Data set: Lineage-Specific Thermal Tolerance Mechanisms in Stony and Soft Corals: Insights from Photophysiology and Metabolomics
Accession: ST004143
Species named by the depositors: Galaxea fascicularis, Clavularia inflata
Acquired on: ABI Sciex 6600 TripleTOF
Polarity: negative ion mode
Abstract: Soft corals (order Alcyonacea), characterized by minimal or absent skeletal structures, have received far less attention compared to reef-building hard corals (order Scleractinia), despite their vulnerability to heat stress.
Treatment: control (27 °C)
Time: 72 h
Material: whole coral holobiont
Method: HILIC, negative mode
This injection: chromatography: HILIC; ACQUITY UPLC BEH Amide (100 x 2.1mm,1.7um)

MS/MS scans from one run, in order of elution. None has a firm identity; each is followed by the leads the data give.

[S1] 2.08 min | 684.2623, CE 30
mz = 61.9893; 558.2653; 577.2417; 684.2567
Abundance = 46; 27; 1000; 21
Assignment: Tentative formulas, best first: C28H47NO16P-, score 0.40.

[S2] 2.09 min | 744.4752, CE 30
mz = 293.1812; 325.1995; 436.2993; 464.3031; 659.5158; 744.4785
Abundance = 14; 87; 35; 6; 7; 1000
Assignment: C39H71NO10P-; most likely C39H72NO10P as [M-H]-. No structure assigned. This scan alone may not settle the call.
Peak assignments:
- 325.1995 C18H29O5-
- 436.2993 C25H43NO3P-
- 464.3031 C26H42NO6-
- 744.4785 C39H71NO10P- precursor
Chance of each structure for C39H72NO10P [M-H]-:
- CCCCCCCCCCCCCCC=COCC(COP(=O)(O)OCCN)OC(=O)CC=CCC1C(O)CC(O)C1C=CC(O)CCCCC, p=33%
- CCCCCCCCCCCCCCC=COC(COC(=O)CC=CCC1C(O)CC(O)C1C=CC(O)CCCCC)COP(=O)(O)OCCN, p=30%
- none of these, p=37%

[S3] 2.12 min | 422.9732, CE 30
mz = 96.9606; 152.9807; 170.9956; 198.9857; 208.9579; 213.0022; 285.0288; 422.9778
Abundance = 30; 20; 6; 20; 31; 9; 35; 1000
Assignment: Reads as inorganic or metal-containing ion. This scan alone may not settle the call.

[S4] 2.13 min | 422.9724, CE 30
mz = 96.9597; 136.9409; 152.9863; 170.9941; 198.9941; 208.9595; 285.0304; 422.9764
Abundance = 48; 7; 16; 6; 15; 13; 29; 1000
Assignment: Reads as inorganic or metal-containing ion. This scan alone may not settle the call.

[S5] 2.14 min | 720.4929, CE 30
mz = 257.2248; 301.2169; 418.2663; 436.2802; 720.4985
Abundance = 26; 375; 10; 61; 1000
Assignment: A weak lead: PE O-36:6, C41H72NO7P, [M-H]-.
Peak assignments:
- 301.2169 C20H29O2-
- 436.2802 C21H43NO6P-
- 720.4985 C41H71NO7P- precursor

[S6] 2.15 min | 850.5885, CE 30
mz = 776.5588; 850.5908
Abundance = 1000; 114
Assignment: Probably PC O-38:6, C46H82NO7P, as [M+CH3COO]-. This scan alone may not settle the call.
Peak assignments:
- 776.5588 C45H79NO7P- loss of C3H6O2
- 850.5908 C48H85NO9P- precursor

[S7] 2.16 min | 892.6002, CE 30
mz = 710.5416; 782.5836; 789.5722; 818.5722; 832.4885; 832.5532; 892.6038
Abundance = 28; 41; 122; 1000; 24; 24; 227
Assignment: Best ion formula, uncertain: C50H87NO10P-. This scan alone may not settle the call.
Peak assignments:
- 789.5722 C50H77O7-
- 892.6038 C50H87NO10P- precursor

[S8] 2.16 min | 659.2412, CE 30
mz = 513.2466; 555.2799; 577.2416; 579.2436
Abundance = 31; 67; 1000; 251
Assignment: Tentative formulas, best first: C30H44O14P-, score 0.69. Top candidate: [M-H]- of C30H45O14P. If C30H44O14P-: fragment formulas: 577.2416 C26H42O12P-, 555.2799 C28H43O11-.

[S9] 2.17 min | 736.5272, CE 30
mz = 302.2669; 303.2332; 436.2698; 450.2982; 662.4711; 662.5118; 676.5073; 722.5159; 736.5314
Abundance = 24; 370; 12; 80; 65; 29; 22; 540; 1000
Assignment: Probably PC O-34:5, C42H76NO7P, as [M-H]-.
Peak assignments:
- 303.2332 C20H31O2-
- 450.2982 C22H45NO6P-
- 676.5073 C40H71NO5P- loss of C2H4O2
- 722.5159 C41H73NO7P- loss of CH2
- 736.5314 C42H75NO7P- precursor

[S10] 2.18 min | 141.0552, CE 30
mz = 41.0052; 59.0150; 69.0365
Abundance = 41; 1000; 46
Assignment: The ion is C7H9O3-. Another ion of the same compound would help confirm this. The spectrum may be mixed.

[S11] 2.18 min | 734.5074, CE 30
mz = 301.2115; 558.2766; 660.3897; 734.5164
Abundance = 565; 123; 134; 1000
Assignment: Best ion formula, uncertain: C42H73NO7P-. This scan alone may not settle the call.

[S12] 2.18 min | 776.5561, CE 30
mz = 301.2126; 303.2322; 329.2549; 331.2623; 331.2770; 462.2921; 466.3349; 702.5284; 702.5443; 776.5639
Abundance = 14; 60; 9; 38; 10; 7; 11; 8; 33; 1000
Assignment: C45H79NO7P-; most likely C45H80NO7P as [M-H]-. No structure assigned. Class: Glycerophospholipids.
Peak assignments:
- 303.2322 C20H31O2-
- 331.2623 C22H35O2-
- 462.2921 C27H43O4P-•
- 466.3349 C30H44NO3-
- 776.5639 C45H79NO7P- precursor

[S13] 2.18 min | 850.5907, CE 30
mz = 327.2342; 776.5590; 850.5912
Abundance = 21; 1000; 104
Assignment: Probably PC O-38:6, C46H82NO7P, as [M+CH3COO]-.
Peak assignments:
- 776.5590 C45H79NO7P- loss of C3H6O2
- 850.5912 C48H85NO9P- precursor

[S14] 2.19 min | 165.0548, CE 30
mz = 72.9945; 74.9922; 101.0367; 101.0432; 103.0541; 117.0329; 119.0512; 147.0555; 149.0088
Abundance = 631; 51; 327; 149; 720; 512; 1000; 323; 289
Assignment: Best ion formula, uncertain: C9H9O3-. Another ion of the same compound would help confirm this.

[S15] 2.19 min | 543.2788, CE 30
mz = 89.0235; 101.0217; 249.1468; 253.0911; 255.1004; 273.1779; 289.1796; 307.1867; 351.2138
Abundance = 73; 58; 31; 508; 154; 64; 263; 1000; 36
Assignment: Best ion formula, uncertain: C23H39N6O9-. The call may need more than this one scan.
Peak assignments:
- 89.0235 C3H5O3-
- 255.1004 C12H11N6O-

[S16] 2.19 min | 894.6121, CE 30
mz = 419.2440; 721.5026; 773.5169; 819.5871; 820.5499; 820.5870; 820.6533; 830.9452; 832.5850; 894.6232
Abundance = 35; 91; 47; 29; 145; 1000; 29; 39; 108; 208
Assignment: Probably PC 40:6, C48H84NO8P, as [M+CH3COO]-. The selected precursor is its M+2 isotope peak.

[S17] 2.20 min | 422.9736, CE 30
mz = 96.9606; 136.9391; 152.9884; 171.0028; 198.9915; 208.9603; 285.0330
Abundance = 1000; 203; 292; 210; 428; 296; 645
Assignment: Reads as inorganic or metal-containing ion. This scan alone may not settle the call.

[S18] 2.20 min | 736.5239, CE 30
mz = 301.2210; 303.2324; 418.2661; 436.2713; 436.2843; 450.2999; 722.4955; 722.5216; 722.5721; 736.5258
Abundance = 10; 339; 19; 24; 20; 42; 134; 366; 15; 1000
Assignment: The ion is C42H75NO7P-.

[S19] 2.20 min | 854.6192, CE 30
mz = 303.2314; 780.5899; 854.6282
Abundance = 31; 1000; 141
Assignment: C48H89NO9P-; most likely C46H86NO7P as [M+CH3COO]-. No structure assigned.
Peak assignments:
- 780.5899 C45H83NO7P- loss of C3H6O2
- 854.6282 C48H89NO9P- precursor

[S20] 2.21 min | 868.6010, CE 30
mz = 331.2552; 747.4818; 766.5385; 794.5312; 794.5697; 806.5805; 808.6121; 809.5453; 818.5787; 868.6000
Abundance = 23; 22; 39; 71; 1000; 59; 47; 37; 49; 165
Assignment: Best ion formula, uncertain: C48H87NO10P-.
Peak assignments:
- 794.5312 C44H77NO9P- loss of C4H10O
- 794.5697 C45H81NO8P- loss of C3H6O2
- 868.6000 C48H87NO10P- precursor

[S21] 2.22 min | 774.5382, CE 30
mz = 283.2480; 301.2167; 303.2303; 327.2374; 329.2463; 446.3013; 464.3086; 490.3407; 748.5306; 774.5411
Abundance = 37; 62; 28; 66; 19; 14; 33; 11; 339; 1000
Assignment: C45H77NO7P-; most likely C45H78NO7P as [M-H]-. No structure assigned. Class: Glycerophospholipids. This scan alone may not settle the call.
Peak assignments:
- 301.2167 C20H29O2-
- 329.2463 C22H33O2-
- 446.3013 C23H45NO5P-
- 748.5306 C43H75NO7P- loss of C2H2
- 774.5411 C45H77NO7P- precursor

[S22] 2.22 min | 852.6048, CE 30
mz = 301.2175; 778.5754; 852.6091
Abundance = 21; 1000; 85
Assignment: Probably PC O-38:5, C46H84NO7P, as [M+CH3COO]-.
Peak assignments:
- 778.5754 C45H81NO7P- loss of C3H6O2
- 852.6091 C48H87NO9P- precursor

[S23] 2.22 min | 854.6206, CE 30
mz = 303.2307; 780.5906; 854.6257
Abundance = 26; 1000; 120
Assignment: C48H89NO9P-; most likely C46H86NO7P as [M+CH3COO]-. No structure assigned.
Peak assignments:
- 780.5906 C45H83NO7P- loss of C3H6O2
- 854.6257 C48H89NO9P- precursor

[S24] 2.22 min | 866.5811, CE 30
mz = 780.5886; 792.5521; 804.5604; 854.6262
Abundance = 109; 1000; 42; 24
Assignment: Probably PC 38:6, C46H80NO8P, as [M+CH3COO]-. The selected precursor is its M+2 isotope peak.

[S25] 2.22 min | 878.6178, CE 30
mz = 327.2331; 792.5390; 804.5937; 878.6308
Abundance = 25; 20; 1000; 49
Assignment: Best ion formula, uncertain: C50H87NO9P-. The selected precursor is its M+2 isotope peak.

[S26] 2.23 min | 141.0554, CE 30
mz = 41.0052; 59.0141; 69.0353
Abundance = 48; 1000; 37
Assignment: C7H9O3-; most likely C7H10O3 as [M-H]-. No structure assigned.
Peak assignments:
- 59.0141 C2H3O2- loss of C5H6O

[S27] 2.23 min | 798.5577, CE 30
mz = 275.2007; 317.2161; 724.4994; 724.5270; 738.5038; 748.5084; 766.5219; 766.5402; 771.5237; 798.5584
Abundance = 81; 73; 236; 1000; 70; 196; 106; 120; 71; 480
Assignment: Best ion formula, uncertain: C44H81NO9P-. This scan alone may not settle the call.
Peak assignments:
- 275.2007 C18H27O2-
- 724.4994 C41H73O8P-•
- 724.5270 C41H75NO7P- loss of C3H6O2
- 738.5038 C41H73NO8P- loss of C3H8O
- 748.5084 C43H73O8P-•
- 766.5402 C43H77NO8P- loss of CH4O
- 798.5584 C44H81NO9P- precursor

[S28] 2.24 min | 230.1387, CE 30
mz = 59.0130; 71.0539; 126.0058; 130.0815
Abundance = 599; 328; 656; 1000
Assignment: C11H20NO4-; most likely C11H21NO4 as [M-H]-. No structure assigned. Much of the strong signal is not assigned to this ion.

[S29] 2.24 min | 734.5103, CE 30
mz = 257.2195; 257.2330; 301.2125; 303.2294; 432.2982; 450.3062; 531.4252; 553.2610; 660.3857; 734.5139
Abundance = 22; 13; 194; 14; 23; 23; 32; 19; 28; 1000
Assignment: Best ion formula, uncertain: C42H73NO7P-. This scan alone may not settle the call.

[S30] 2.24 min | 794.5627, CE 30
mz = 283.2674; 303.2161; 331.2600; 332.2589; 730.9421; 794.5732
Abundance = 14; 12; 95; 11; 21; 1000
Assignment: Best ion formula, uncertain: C45H81NO8P-. This scan alone may not settle the call.

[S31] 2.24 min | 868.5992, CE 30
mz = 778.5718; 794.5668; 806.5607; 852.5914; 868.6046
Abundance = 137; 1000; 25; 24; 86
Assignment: Best ion formula, uncertain: C48H87NO10P-.
Peak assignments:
- 778.5718 C45H81NO7P- loss of C3H6O3
- 794.5668 C45H81NO8P- loss of C3H6O2
- 868.6046 C48H87NO10P- precursor

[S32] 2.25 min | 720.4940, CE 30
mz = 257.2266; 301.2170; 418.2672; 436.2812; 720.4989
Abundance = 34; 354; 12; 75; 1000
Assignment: A weak lead: PE O-36:6, C41H72NO7P, [M-H]-.
Peak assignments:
- 257.2266 C19H29-
- 301.2170 C20H29O2-
- 436.2812 C21H43NO6P-
- 720.4989 C41H71NO7P- precursor

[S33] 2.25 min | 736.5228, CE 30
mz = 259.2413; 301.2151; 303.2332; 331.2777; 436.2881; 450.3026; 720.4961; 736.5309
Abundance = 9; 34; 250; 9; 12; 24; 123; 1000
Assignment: C42H75NO7P-; most likely C42H76NO7P as [M-H]-. No structure assigned. This scan alone may not settle the call.
Peak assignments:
- 301.2151 C20H29O2-
- 303.2332 C20H31O2-
- 720.4961 C41H71NO7P- loss of CH4
- 736.5309 C42H75NO7P- precursor

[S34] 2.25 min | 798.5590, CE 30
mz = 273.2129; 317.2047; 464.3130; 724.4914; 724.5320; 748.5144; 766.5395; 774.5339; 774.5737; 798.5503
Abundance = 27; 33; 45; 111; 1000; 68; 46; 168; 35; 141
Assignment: Best ion formula, uncertain: C42H82NNaO9P-. Another ion of the same compound would help confirm this.
